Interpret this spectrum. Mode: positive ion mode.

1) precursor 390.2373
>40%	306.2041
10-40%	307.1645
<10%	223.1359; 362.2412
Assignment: No confident match or formula. Retention 699 s.

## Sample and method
Sample origin: Homo sapiens
MS platform: LTQ Orbitrap Velos
Treatment: mock infection
Time: 12 h
Extract: MPLEx chloroform phase (lipids)
Material: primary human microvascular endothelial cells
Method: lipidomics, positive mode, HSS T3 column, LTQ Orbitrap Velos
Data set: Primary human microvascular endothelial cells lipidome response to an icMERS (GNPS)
